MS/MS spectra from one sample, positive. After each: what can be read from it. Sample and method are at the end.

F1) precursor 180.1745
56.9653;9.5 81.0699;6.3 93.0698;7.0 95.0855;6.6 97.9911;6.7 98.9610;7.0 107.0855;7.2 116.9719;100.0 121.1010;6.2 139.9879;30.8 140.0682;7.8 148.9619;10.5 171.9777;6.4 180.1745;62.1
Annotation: Ion formula C12H22N+; adduct and structure open. A better scan would help confirm this. Some main peaks are unassigned, so the spectrum may be mixed. Retention 4.3 min.

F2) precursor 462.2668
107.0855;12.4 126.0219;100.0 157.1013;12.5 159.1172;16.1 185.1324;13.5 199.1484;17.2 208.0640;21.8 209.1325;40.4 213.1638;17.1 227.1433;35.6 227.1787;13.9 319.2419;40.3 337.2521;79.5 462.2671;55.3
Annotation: Best ion formula, uncertain: C26H40NO4S+. Confidence 0.64. Retention 4.3 min.
Assigned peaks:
- m/z 462.2671 C26H40NO4S+ (precursor)
- m/z 337.2521 C24H33O+
- m/z 319.2419 C24H31+
- m/z 227.1787 C17H23+
- m/z 227.1433 C16H19O+
- m/z 213.1638 C16H21+
- m/z 209.1325 C16H17+
- m/z 208.0640 C7H14NO4S+
- m/z 199.1484 C15H19+
- m/z 185.1324 C14H17+
- m/z 159.1172 C12H15+
- m/z 157.1013 C12H13+
- m/z 126.0219 C2H8NO3S+
- m/z 107.0855 C8H11+

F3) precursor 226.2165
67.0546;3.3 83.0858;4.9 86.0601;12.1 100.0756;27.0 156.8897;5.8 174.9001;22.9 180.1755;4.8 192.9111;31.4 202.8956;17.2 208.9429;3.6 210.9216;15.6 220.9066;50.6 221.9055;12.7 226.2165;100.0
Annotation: Likely inorganic or metal-containing ion. Confidence 0.80. Retention 4.4 min.

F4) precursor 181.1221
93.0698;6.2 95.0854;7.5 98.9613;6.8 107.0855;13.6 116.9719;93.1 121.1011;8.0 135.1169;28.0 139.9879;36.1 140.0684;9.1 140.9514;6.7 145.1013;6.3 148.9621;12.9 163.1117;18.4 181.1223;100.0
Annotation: Likely Dihydroactinidiolide, CC1(C)CCCC2(C)OC(=O)C=C12 (C11H16O2, [M+H]+). Retention 4.4 min.

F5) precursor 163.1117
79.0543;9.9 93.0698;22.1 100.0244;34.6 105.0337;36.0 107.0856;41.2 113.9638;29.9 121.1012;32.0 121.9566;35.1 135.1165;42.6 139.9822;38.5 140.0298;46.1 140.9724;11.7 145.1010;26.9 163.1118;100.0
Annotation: Ion formula C11H15O+; adduct and structure open. Confidence 1.00. Retention 4.4 min.
Assigned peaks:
- m/z 163.1118 C11H15O+ (precursor)
- m/z 145.1010 C11H13+ (H2O lost)
- m/z 135.1165 C10H15+ (CO lost)
- m/z 121.1012 C9H13+ (C2H2O lost)
- m/z 107.0856 C8H11+ (C3H4O lost)
- m/z 105.0337 C7H5O+ (C4H10 lost)
- m/z 93.0698 C7H9+ (C4H6O lost)
- m/z 79.0543 C6H7+ (C5H8O lost)

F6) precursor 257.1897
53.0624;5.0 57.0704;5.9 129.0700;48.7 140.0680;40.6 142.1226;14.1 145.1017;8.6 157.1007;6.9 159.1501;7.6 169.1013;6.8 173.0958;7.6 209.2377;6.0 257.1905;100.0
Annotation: Best ion formula, uncertain: C18H25O+. Confidence 0.77. Retention 4.4 min.
Assigned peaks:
- m/z 257.1905 C18H25O+ (precursor)
- m/z 173.0958 C12H13O+ (C6H12 lost)
- m/z 169.1013 C13H13+ (C5H12O lost)
- m/z 157.1007 C12H13+
- m/z 145.1017 C11H13+
- m/z 129.0700 C10H9+
- m/z 57.0704 C4H9+
Candidates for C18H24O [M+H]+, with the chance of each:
- CCC1(C)CCC(C)c2c1cc(C)c1c2CCC1=O: 0.16
- 1-(8-tert-butyl-5,5-dimethyl-6H-naphthalen-2-yl)ethanone, CC(=O)c1ccc2c(c1)C(C(C)(C)C)=CCC2(C)C: 0.05
- CC1CC(=O)c2cc3c(cc21)C(C)(C)CCC3(C)C: 0.04
- 5,9-dimethyl-1-phenyldec-9-en-1-yn-3-ol, C=C(C)CCCC(C)CC(O)C#Cc1ccccc1: 0.04
- none of these: 0.71

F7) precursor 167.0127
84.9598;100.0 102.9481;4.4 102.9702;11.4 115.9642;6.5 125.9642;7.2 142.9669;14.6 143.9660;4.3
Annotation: Likely inorganic or metal-containing ion. Confidence 0.80. Retention 4.4 min.

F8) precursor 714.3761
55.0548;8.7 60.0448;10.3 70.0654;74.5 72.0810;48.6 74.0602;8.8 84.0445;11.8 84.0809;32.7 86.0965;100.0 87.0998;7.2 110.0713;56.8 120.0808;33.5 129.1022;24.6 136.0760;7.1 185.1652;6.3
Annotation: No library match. No confident formula. Low-mass fragments fit 136.0760 C8H10NO+, 120.0808 C8H10N+, 86.0965 C5H12N+, 84.0809 C5H10N+, 84.0445 C4H6NO+, 74.0602 C3H8NO+, 72.0810 C4H10N+, 70.0654 C4H8N+, 60.0448 C2H6NO+, 55.0548 C4H7+. Often a marker: 120.0808 (phenylalanine immonium), 86.0965 (leucine or isoleucine immonium), 84.0809 (lysine or pipecolate immonium); isomers are possible. Retention 4.4 min.

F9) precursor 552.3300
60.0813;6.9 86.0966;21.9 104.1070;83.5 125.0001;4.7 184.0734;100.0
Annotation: A weak lead: LPC 18:2;O2, C26H50NO9P, [M+H]+. Confidence 0.91. Retention 4.5 min.
Assigned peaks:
- m/z 184.0734 C5H15NO4P+
- m/z 125.0001 C2H6O4P+
- m/z 104.1070 C5H14NO+
- m/z 86.0966 C5H12N+
- m/z 60.0813 C3H10N+

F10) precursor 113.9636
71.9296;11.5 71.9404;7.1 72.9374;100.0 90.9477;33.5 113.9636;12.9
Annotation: Likely inorganic or metal-containing ion. Confidence 0.80. Retention 4.5 min.

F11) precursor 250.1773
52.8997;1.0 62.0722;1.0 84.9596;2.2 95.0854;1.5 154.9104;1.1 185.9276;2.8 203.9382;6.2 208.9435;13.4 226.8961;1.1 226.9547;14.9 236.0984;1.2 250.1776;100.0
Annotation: Likely inorganic or metal-containing ion. Confidence 0.80. Retention 4.7 min.

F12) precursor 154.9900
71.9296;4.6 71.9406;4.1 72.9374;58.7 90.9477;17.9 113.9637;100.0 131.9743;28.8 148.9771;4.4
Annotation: Likely inorganic or metal-containing ion. Confidence 0.80. Retention 4.7 min.

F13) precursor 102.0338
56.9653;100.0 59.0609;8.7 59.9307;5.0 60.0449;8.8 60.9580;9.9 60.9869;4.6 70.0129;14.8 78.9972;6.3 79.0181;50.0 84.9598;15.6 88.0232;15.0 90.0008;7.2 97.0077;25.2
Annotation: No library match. No confident formula. Retention 4.8 min.

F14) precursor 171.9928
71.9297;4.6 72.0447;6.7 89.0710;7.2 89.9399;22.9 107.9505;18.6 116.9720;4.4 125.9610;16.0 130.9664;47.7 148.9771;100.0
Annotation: Likely inorganic or metal-containing ion. Confidence 0.80. Retention 4.8 min.

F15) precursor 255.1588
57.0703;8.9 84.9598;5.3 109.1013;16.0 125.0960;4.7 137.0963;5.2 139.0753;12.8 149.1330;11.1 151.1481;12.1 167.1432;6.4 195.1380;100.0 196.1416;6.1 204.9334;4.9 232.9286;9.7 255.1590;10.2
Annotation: C14H23O4+; most likely C14H22O4 as [M+H]+. No structure assigned. Confidence 0.90. Retention 4.8 min.
Assigned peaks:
- m/z 255.1590 C14H23O4+ (precursor)
- m/z 195.1380 C12H19O2+ (C2H4O2 lost)
- m/z 167.1432 C11H19O+ (C3H4O3 lost)
- m/z 151.1481 C11H19+
- m/z 149.1330 C11H17+
- m/z 139.0753 C8H11O2+
- m/z 137.0963 C9H13O+
- m/z 125.0960 C8H13O+
- m/z 109.1013 C8H13+
- m/z 57.0703 C4H9+

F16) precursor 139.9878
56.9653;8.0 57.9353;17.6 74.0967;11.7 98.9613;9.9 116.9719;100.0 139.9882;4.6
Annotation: Likely inorganic or metal-containing ion. A better scan would help confirm this. Confidence 0.78. Retention 4.8 min.

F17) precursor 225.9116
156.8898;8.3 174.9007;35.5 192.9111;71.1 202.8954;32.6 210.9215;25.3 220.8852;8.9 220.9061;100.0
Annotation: Likely inorganic or metal-containing ion. Confidence 0.80. Retention 4.8 min.

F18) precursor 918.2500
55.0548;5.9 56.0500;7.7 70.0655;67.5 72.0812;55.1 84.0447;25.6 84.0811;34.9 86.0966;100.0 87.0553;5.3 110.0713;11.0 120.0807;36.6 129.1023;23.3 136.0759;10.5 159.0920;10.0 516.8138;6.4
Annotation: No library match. No confident formula. Low-mass fragments fit 159.0920 C10H11N2+, 136.0759 C8H10NO+, 120.0807 C8H10N+, 87.0553 C3H7N2O+, 86.0966 C5H12N+, 84.0811 C5H10N+, 84.0447 C4H6NO+, 72.0812 C4H10N+, 70.0655 C4H8N+, 56.0500 C3H6N+, 55.0548 C4H7+. Often a marker: 120.0807 (phenylalanine immonium), 86.0966 (leucine or isoleucine immonium), 84.0811 (lysine or pipecolate immonium); isomers are possible. Retention 4.8 min.

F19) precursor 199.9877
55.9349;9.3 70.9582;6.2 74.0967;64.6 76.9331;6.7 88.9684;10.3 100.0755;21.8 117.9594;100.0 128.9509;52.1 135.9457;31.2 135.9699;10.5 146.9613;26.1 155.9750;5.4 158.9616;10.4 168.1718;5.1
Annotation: Likely inorganic or metal-containing ion. Confidence 0.80. Retention 4.9 min.

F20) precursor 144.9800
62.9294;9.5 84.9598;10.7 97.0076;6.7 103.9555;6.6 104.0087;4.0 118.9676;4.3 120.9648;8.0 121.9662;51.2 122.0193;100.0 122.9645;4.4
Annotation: Likely inorganic or metal-containing ion. Confidence 0.80. Retention 5.0 min.

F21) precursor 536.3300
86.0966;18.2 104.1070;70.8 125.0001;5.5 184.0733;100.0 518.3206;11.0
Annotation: A weak lead: LPC 18:2;O, C26H50NO8P, [M+H]+. Confidence 0.95. Retention 5.0 min.
Assigned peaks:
- m/z 184.0733 C5H15NO4P+
- m/z 125.0001 C2H6O4P+
- m/z 104.1070 C5H14NO+
- m/z 86.0966 C5H12N+

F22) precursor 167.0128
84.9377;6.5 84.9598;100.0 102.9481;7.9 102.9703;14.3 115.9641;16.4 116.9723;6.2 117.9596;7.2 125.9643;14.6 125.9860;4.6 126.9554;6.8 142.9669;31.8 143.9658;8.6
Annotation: Likely inorganic or metal-containing ion. Confidence 0.80. Retention 5.0 min.

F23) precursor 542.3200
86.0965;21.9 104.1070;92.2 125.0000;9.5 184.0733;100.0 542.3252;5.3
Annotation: Likely the lipid LPC 20:5 (C28H48NO7P, [M+H]+). Confidence 0.81. Retention 5.0 min.
Assigned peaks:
- m/z 542.3252 C28H49NO7P+ (precursor)
- m/z 184.0733 C5H15NO4P+
- m/z 125.0000 C2H6O4P+
- m/z 104.1070 C5H14NO+
- m/z 86.0965 C5H12N+

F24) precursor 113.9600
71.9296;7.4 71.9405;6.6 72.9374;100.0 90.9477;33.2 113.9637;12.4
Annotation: Likely inorganic or metal-containing ion. Confidence 0.80. Retention 5.0 min.

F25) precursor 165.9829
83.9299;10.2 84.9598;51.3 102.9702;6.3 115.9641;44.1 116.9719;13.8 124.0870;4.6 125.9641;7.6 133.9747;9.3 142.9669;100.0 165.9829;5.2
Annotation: Likely inorganic or metal-containing ion. Confidence 0.80. Retention 5.0 min.

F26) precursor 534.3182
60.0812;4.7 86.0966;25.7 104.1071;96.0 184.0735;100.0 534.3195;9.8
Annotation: Likely the lipid PC 18:2 (C26H48NO8P, [M+H]+). Confidence 0.88. Retention 5.1 min.
Assigned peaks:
- m/z 534.3195 C26H49NO8P+ (precursor)
- m/z 184.0735 C5H15NO4P+
- m/z 104.1071 C5H14NO+
- m/z 86.0966 C5H12N+
- m/z 60.0812 C3H10N+

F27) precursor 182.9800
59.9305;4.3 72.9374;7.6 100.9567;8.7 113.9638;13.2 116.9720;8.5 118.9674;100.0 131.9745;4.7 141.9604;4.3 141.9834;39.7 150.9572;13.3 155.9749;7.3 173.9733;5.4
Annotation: Likely inorganic or metal-containing ion. Confidence 0.80. Retention 5.1 min.

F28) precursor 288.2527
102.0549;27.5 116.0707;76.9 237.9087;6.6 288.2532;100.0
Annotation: Likely 2-(dodecylamino)-3-hydroxybutanoic acid, CCCCCCCCCCCCNC(C(=O)O)C(C)O or a close isomer (C16H33NO3, [M+H]+). Confidence 0.78. Retention 5.1 min.
Assigned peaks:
- m/z 288.2532 C16H34NO3+ (precursor)
- m/z 116.0707 C5H10NO2+
- m/z 102.0549 C4H8NO2+
Candidates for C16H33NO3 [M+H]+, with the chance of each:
- 2-(dodecylamino)-3-hydroxybutanoic acid, CCCCCCCCCCCCNC(C(=O)O)C(C)O: 0.34
- 3-[2-hydroxydodecyl(methyl)amino]propanoic acid, CCCCCCCCCCC(O)CN(C)CCC(=O)O: 0.06
- none of these: 0.60

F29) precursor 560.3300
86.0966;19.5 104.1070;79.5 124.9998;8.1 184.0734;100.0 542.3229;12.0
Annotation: C28H51NO8P+; most likely C28H50NO8P as [M+H]+. No structure assigned. Confidence 0.97. Retention 5.2 min.
Assigned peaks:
- m/z 542.3229 C28H49NO7P+ (H2O lost)
- m/z 184.0734 C5H15NO4P+
- m/z 124.9998 C2H6O4P+
- m/z 104.1070 C5H14NO+
- m/z 86.0966 C5H12N+

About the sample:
Source: Mus musculus
Acquired on: Q Exactive
Preparation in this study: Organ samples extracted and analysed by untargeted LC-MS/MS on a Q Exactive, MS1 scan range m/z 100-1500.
Sex: female
Data set: ABX 3D Mouse Plates 22-28
